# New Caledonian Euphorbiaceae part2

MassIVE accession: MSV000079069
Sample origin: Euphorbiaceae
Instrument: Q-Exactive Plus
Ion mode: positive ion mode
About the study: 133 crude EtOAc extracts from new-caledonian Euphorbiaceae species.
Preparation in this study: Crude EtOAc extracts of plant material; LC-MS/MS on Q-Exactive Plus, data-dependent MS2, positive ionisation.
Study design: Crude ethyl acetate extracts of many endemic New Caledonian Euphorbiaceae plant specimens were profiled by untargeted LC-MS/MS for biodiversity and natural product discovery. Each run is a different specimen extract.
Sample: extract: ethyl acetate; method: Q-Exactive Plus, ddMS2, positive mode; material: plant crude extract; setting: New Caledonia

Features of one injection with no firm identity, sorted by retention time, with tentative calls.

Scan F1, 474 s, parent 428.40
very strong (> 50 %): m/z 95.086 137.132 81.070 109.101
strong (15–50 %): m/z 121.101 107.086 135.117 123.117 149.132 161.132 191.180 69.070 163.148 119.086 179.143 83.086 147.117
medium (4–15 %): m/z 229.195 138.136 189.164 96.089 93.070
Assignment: By mass alone: 163.148 C12H19+, 161.132 C12H17+, 149.132 C11H17+, 147.117 C11H15+, 137.132 C10H17+, 123.117 C9H15+, 119.086 C9H11+, 109.101 C8H13+, 107.086 C8H11+, 95.086 C7H11+, 93.070 C7H9+, 83.086 C6H11+, 81.070 C6H9+, 69.070 C5H9+. No confident formula. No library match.

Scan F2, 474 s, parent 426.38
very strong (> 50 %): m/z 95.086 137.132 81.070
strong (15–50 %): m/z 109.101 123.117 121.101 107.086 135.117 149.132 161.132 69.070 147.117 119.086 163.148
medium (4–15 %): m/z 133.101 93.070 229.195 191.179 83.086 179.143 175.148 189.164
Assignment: Tentative composition C30H49O+. The selected precursor is its M+1 isotope peak. (p = 0.52)

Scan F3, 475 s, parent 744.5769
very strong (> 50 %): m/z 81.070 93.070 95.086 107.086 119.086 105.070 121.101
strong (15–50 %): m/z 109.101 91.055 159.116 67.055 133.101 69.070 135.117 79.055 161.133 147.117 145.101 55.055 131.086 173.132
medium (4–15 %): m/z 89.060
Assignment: By mass alone: 161.133 C12H17+, 147.117 C11H15+, 145.101 C11H13+, 131.086 C10H11+, 119.086 C9H11+, 109.101 C8H13+, 107.086 C8H11+, 105.070 C8H9+, 95.086 C7H11+, 93.070 C7H9+, 91.055 C7H7+, 89.060 C4H9O2+, 81.070 C6H9+, 79.055 C6H7+, 69.070 C5H9+, 67.055 C5H7+, 55.055 C4H7+. Often a marker: 91.055 (benzyl or tropylium); isomers are possible. No confident formula. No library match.

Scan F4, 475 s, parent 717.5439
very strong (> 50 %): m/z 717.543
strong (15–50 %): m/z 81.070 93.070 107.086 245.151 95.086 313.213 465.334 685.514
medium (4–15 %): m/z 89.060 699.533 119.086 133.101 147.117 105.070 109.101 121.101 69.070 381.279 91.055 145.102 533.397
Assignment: By mass alone: 147.117 C11H15+, 145.102 C11H13+, 119.086 C9H11+, 109.101 C8H13+, 107.086 C8H11+, 105.070 C8H9+, 95.086 C7H11+, 93.070 C7H9+, 91.055 C7H7+, 89.060 C4H9O2+, 81.070 C6H9+, 69.070 C5H9+. Often a marker: 91.055 (benzyl or tropylium), 89.060 (polyethylene glycol unit); isomers are possible. No confident formula. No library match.

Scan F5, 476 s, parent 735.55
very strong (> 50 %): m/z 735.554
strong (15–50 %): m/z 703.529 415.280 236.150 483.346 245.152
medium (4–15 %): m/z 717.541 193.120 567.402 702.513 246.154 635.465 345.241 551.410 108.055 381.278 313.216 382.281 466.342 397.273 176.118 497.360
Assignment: By mass alone: 108.055 C5H6N3+. No confident formula. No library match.

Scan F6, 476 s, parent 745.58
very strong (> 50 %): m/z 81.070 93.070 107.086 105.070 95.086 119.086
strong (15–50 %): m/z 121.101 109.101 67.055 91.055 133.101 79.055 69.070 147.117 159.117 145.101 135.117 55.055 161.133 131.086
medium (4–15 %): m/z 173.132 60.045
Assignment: By mass alone: 173.132 C13H17+, 161.133 C12H17+, 159.117 C12H15+, 147.117 C11H15+, 145.101 C11H13+, 131.086 C10H11+, 119.086 C9H11+, 109.101 C8H13+, 107.086 C8H11+, 105.070 C8H9+, 95.086 C7H11+, 93.070 C7H9+, 91.055 C7H7+, 81.070 C6H9+, 79.055 C6H7+, 69.070 C5H9+, 67.055 C5H7+, 60.045 C2H6NO+, 55.055 C4H7+. Often a marker: 91.055 (benzyl or tropylium); isomers are possible. No confident formula. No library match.

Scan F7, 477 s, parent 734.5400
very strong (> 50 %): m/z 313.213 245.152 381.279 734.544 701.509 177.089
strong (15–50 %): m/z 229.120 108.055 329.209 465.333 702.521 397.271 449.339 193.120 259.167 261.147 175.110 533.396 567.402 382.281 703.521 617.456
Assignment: No confident formula. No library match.

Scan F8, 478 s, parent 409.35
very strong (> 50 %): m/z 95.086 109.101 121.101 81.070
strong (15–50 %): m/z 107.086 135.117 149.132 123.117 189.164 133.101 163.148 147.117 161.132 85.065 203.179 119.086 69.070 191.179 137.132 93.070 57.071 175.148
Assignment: By mass alone: 163.148 C12H19+, 161.132 C12H17+, 149.132 C11H17+, 147.117 C11H15+, 137.132 C10H17+, 123.117 C9H15+, 119.086 C9H11+, 109.101 C8H13+, 107.086 C8H11+, 95.086 C7H11+, 93.070 C7H9+, 85.065 C5H9O+, 81.070 C6H9+, 69.070 C5H9+, 57.071 C4H9+. No confident formula. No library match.

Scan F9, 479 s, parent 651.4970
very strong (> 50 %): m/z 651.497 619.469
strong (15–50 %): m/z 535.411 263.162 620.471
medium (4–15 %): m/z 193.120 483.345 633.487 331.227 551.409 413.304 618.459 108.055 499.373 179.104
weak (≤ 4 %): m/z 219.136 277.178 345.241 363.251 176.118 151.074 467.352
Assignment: No confident formula. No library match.

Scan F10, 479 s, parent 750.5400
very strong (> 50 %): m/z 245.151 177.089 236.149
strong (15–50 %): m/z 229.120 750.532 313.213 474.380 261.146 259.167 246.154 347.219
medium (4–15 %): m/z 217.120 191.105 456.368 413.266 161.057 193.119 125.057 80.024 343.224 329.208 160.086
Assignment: No confident formula. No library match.

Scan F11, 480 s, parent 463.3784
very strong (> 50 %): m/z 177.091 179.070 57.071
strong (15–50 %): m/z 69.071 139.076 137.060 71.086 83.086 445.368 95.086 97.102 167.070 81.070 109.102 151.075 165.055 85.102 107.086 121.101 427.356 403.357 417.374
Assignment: By mass alone: 109.102 C8H13+, 107.086 C8H11+, 97.102 C7H13+, 95.086 C7H11+, 85.102 C6H13+, 83.086 C6H11+, 81.070 C6H9+, 71.086 C5H11+, 69.071 C5H9+, 57.071 C4H9+. No confident formula. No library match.

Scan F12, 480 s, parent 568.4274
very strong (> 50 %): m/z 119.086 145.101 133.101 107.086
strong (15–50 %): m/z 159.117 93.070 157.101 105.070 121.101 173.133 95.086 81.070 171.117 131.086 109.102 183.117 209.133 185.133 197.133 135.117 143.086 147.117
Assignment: By mass alone: 173.133 C13H17+, 171.117 C13H15+, 159.117 C12H15+, 157.101 C12H13+, 147.117 C11H15+, 145.101 C11H13+, 143.086 C11H11+, 131.086 C10H11+, 119.086 C9H11+, 109.102 C8H13+, 107.086 C8H11+, 105.070 C8H9+, 95.086 C7H11+, 93.070 C7H9+, 81.070 C6H9+. No confident formula. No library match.

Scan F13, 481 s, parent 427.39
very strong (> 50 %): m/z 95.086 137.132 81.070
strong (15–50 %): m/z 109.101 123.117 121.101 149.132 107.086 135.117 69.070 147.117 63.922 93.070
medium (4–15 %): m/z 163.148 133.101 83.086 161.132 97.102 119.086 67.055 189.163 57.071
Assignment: By mass alone: 163.148 C12H19+, 161.132 C12H17+, 149.132 C11H17+, 147.117 C11H15+, 137.132 C10H17+, 123.117 C9H15+, 119.086 C9H11+, 109.101 C8H13+, 107.086 C8H11+, 97.102 C7H13+, 95.086 C7H11+, 93.070 C7H9+, 83.086 C6H11+, 81.070 C6H9+, 69.070 C5H9+, 67.055 C5H7+, 57.071 C4H9+. No confident formula. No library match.

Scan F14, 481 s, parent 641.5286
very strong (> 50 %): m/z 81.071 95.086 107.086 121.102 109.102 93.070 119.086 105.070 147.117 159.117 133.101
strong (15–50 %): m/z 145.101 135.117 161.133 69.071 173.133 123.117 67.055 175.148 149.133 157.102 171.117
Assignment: By mass alone: 173.133 C13H17+, 171.117 C13H15+, 161.133 C12H17+, 159.117 C12H15+, 157.102 C12H13+, 149.133 C11H17+, 147.117 C11H15+, 145.101 C11H13+, 123.117 C9H15+, 119.086 C9H11+, 109.102 C8H13+, 107.086 C8H11+, 105.070 C8H9+, 95.086 C7H11+, 93.070 C7H9+, 81.071 C6H9+, 69.071 C5H9+, 67.055 C5H7+. No confident formula. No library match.

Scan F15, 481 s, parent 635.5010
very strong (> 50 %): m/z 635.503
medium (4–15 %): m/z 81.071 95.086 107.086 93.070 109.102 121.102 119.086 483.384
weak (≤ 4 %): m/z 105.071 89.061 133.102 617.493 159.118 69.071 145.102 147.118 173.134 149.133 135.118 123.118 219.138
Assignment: By mass alone: 149.133 C11H17+, 147.118 C11H15+, 145.102 C11H13+, 119.086 C9H11+, 109.102 C8H13+, 107.086 C8H11+, 95.086 C7H11+, 93.070 C7H9+, 81.071 C6H9+. No confident formula. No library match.

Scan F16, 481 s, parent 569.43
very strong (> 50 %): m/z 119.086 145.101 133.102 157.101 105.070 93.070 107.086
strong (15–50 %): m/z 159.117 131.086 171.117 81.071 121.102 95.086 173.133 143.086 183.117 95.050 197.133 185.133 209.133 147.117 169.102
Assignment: By mass alone: 173.133 C13H17+, 171.117 C13H15+, 169.102 C13H13+, 159.117 C12H15+, 157.101 C12H13+, 147.117 C11H15+, 145.101 C11H13+, 143.086 C11H11+, 131.086 C10H11+, 119.086 C9H11+, 107.086 C8H11+, 105.070 C8H9+, 95.086 C7H11+, 95.050 C6H7O+, 93.070 C7H9+, 81.071 C6H9+. No confident formula. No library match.

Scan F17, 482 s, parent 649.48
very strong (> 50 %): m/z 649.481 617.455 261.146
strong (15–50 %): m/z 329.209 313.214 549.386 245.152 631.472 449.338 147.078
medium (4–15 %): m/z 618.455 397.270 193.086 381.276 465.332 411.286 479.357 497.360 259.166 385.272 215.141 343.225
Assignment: No confident formula. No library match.

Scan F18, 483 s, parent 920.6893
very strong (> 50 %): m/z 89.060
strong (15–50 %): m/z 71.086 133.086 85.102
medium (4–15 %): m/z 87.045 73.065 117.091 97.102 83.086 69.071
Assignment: By mass alone: 117.091 C6H13O2+, 89.060 C4H9O2+, 87.045 C4H7O2+, 85.102 C6H13+, 73.065 C4H9O+, 71.086 C5H11+. Often a marker: 89.060 (polyethylene glycol unit); isomers are possible. No confident formula. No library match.

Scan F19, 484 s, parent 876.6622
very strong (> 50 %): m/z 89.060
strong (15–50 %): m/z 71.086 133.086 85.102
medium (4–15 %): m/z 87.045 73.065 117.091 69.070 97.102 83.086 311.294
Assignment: By mass alone: 117.091 C6H13O2+, 89.060 C4H9O2+, 87.045 C4H7O2+, 85.102 C6H13+, 73.065 C4H9O+, 71.086 C5H11+. Often a marker: 89.060 (polyethylene glycol unit); isomers are possible. No confident formula. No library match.

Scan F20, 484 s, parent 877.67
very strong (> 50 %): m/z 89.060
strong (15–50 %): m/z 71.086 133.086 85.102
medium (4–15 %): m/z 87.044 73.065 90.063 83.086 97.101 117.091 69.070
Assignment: By mass alone: 89.060 C4H9O2+, 87.044 C4H7O2+, 85.102 C6H13+, 73.065 C4H9O+, 71.086 C5H11+. Often a marker: 89.060 (polyethylene glycol unit); isomers are possible. No confident formula. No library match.

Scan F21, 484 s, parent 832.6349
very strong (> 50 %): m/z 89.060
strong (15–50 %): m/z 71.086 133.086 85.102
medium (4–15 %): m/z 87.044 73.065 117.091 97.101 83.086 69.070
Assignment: By mass alone: 89.060 C4H9O2+, 87.044 C4H7O2+, 85.102 C6H13+, 73.065 C4H9O+, 71.086 C5H11+. Often a marker: 89.060 (polyethylene glycol unit); isomers are possible. No confident formula. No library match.

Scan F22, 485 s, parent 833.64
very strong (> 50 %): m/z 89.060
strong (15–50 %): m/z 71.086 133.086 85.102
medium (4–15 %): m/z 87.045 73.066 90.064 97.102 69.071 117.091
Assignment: Tentatively CCCCCCCCCCCCCCCCOCCOCCOCCOCCOCCOCCOCCOCCOCCOCCOCCOCCOCCO or a related isomer (C42H86O14, [M+NH4]+). Class: Organooxygen compounds. The selected precursor is its M+1 isotope peak. (p = 0.51)
